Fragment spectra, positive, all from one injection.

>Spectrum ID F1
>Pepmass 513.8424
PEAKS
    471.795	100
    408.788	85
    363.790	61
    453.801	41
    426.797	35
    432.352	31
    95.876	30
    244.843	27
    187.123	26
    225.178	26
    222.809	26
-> Reads as inorganic or metal-containing ion. tR 1550 s. CE 21.

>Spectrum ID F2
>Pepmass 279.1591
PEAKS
    149.023	100 = C8H5O3+ (loss of C8H18O)
    57.070	21 = C4H9+
    167.034	19 = C8H7O4+ (loss of C8H16)
    279.159	15 = precursor
    251.070	12
    197.021	9
    173.058	9
    100.916	8
    174.843	7
-> Tentatively MEHP, CCCCC(CC)COC(=O)c1ccccc1C(=O)O (C16H22O4, [M+H]+). Class: Benzene and substituted derivatives. tR 1550 s. CE 21.
Possible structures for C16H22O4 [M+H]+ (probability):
0.64 MEHP, CCCCC(CC)COC(=O)c1ccccc1C(=O)O
0.04 Octyl hydrogen phthalate, CCCCCCCCOC(=O)c1ccccc1C(=O)O
0.32 other

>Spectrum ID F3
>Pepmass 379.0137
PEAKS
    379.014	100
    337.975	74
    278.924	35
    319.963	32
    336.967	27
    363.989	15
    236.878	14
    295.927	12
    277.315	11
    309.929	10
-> Reads as inorganic or metal-containing ion. tR 1550 s. CE 21.

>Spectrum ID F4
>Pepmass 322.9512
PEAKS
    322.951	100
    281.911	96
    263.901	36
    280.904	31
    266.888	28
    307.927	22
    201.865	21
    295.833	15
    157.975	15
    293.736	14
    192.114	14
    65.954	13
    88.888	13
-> Reads as inorganic or metal-containing ion. tR 1550 s. CE 21.

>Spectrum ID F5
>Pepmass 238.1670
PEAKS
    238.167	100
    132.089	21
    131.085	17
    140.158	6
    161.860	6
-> Composition C18H21+; not identified further. The selected precursor is its M+1 isotope peak. tR 1550 s. CE 21.

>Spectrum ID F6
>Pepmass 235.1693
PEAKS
    235.169	100 = precursor
    202.065	1
    57.070	1 = C4H9+ (loss of C11H14O2)
    179.107	1 = C11H15O2+ (loss of C4H8)
    201.764	1
-> Composition C15H23O2+; not identified further. tR 1551 s. CE 21.

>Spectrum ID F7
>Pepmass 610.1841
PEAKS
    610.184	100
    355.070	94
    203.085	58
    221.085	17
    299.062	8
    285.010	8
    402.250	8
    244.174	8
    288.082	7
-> Reads as siloxane background ion. tR 1551 s. CE 21.

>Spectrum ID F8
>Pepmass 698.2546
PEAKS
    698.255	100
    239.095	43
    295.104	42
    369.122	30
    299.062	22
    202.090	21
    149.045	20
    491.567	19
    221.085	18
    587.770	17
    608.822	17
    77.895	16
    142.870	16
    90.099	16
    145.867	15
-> Reads as siloxane background ion. A better scan would help confirm this. tR 1551 s. CE 21.

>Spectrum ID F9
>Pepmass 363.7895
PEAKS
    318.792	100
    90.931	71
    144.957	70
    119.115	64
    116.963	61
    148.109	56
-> Reads as inorganic or metal-containing ion. tR 1551 s. CE 21.

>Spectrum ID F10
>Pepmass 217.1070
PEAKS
    217.106	100 = precursor
    203.085	33
    155.070	25 = C8H11O3+ (loss of C2H6O2)
    173.081	15 = C8H13O4+ (loss of C2H4O)
    111.044	12 = C6H7O2+ (loss of C4H10O3)
    209.856	7
    125.901	6
    194.860	6
-> Ion formula probably C10H17O5+. A better scan would help confirm this. tR 1551 s. CE 21.
Possible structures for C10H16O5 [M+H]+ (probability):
0.19 CC1OC2OC(C)C3OC(C)OC3C2O1
0.81 other

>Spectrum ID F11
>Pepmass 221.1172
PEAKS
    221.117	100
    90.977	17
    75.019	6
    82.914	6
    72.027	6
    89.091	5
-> Ion formula probably C13H17O3+. Possibly formed in the source. tR 1552 s. CE 21.

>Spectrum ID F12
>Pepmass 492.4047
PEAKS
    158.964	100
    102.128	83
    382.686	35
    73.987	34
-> Ion formula probably C30H54NO4+. A better scan would help confirm this. Much of the strong signal is not assigned to this ion. tR 1552 s. CE 21.

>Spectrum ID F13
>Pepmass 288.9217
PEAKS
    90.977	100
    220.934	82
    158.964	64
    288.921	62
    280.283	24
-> Reads as inorganic or metal-containing ion. A better scan would help confirm this. tR 1552 s. CE 21.

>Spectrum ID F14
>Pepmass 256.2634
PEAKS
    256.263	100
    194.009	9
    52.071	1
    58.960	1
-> Ion formula probably C16H34NO+. tR 1552 s. CE 21.

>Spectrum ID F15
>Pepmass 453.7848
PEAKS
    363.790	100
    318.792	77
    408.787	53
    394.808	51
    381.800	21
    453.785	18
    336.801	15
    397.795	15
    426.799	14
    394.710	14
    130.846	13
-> Reads as inorganic or metal-containing ion. tR 1553 s. CE 21.

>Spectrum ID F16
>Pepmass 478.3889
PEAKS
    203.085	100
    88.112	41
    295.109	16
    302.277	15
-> Ion formula probably C29H52NO4+. tR 1553 s. CE 21.

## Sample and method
Source: Homo sapiens; human cytomegalovirus
MS platform: Thermo Orbitrap Exploris 240
Sample metadata: treatment: HCMV infection with vehicle (water); method: positive mode, reversed phase C18; strain: primary human foreskin fibroblasts (HFF); material: cultured primary fibroblast cells; time: 72 hours post infection; sample source: Primary human fibroblast cells (HFF)
Project: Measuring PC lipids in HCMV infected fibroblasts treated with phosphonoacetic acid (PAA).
